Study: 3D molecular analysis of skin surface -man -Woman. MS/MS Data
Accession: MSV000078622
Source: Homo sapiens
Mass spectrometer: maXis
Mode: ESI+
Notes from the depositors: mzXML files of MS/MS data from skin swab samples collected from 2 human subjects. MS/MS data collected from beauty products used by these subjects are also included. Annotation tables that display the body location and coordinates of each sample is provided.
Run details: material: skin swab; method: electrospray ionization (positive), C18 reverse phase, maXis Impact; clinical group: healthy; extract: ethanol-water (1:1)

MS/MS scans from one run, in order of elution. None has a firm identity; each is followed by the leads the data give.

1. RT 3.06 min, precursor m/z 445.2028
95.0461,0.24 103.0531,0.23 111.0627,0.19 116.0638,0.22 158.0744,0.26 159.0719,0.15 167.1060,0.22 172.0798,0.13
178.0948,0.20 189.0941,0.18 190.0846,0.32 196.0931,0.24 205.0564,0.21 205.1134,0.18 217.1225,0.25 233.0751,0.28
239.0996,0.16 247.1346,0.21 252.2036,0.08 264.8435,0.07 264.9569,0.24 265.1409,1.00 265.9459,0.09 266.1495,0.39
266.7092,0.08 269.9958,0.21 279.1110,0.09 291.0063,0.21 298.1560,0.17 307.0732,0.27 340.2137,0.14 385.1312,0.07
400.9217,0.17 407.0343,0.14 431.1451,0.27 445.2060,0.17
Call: Best ion formula, uncertain: C21H33O10+. A better scan would help confirm this. Some main peaks are unassigned, so the spectrum may be mixed.

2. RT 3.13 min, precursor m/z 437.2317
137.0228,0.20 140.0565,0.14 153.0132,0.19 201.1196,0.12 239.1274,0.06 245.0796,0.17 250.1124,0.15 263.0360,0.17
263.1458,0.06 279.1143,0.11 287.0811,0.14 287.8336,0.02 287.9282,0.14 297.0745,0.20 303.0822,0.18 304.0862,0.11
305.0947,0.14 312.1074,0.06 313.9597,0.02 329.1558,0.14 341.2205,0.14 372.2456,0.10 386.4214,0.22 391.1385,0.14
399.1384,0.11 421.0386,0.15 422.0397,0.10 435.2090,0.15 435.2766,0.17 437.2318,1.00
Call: Best ion formula, uncertain: C18H38NaO10+. Another ion of the same compound would help confirm this. Some main peaks are unassigned, so the spectrum may be mixed.

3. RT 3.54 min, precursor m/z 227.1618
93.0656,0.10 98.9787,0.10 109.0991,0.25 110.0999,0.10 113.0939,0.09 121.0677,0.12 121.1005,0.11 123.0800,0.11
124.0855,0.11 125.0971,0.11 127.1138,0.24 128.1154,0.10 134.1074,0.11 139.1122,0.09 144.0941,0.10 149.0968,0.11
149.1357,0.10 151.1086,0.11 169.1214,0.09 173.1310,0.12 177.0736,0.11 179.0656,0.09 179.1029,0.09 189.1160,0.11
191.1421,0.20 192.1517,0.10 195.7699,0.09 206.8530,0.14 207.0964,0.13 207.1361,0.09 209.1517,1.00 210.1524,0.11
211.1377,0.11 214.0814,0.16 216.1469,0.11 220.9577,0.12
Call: Best ion formula, uncertain: C13H23O3+. A better scan would help confirm this.

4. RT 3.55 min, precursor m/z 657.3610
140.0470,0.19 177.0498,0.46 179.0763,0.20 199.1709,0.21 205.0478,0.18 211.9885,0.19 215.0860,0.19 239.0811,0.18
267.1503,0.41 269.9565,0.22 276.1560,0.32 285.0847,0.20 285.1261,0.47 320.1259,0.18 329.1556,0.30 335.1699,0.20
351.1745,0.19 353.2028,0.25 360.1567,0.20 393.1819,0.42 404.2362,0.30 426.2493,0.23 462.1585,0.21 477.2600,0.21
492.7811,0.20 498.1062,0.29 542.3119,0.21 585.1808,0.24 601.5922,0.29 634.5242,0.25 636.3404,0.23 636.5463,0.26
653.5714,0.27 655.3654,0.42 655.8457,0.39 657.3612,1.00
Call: Best ion formula, uncertain: C28H58NaO15+. Another ion of the same compound would help confirm this.

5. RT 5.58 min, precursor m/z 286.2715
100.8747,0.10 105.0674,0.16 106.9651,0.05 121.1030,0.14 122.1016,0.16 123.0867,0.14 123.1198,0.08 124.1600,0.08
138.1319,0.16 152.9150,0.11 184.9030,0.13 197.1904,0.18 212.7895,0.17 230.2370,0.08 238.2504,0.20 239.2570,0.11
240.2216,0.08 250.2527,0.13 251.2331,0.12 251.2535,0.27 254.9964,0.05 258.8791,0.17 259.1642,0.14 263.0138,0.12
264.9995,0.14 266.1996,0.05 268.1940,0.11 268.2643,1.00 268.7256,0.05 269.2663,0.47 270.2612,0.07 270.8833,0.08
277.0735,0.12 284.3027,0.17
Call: Ion formula C17H36NO2+; adduct and structure open. Some main peaks are unassigned, so the spectrum may be mixed.

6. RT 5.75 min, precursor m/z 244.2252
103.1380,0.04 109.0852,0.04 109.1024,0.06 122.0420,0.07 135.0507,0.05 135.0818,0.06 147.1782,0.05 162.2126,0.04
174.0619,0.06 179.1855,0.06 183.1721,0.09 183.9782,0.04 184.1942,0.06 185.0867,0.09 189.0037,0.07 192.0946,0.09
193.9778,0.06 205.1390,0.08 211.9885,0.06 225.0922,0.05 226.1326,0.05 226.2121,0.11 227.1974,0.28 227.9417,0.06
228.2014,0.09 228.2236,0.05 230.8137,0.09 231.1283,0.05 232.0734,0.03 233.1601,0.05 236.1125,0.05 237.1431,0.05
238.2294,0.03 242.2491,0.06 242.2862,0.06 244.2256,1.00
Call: Best ion formula, uncertain: C14H30NO2+. A better scan would help confirm this.

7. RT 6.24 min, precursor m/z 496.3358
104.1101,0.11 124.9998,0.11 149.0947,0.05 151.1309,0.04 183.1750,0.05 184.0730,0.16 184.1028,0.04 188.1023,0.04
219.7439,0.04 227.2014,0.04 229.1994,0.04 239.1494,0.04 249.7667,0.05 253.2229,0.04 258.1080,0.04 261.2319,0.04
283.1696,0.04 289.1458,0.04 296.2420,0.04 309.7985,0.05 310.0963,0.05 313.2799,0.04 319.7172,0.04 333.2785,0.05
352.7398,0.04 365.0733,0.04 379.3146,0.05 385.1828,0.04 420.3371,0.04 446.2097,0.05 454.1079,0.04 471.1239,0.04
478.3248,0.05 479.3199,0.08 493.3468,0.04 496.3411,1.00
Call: Best ion formula, uncertain: C24H51NO7P+.

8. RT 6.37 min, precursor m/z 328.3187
81.9737,0.09 109.1040,0.10 134.1075,0.07 137.1299,0.08 145.1210,0.09[C8H17O2+] 158.0569,0.05 175.0349,0.08 179.1749,0.10
193.1195,0.07 239.1397,0.13 239.2443,0.09 250.8305,0.10 258.0883,0.09 278.1973,0.10 280.2993,0.10[C19H38N+] 282.8510,0.07
286.2891,0.03 289.1689,0.07 292.3013,0.09[C20H38N+] 293.0266,0.13 293.3061,0.11 301.1397,0.10 309.2026,0.08 310.3091,1.00[C20H40NO+]
310.3494,0.14 310.3762,0.03 311.0709,0.04 311.1762,0.05 311.3157,0.44 311.6890,0.04 311.8085,0.03 312.3183,0.06
312.3465,0.09 313.1983,0.15 314.2771,0.03 326.3236,0.08
Call: Best ion formula, uncertain: C20H42NO2+.
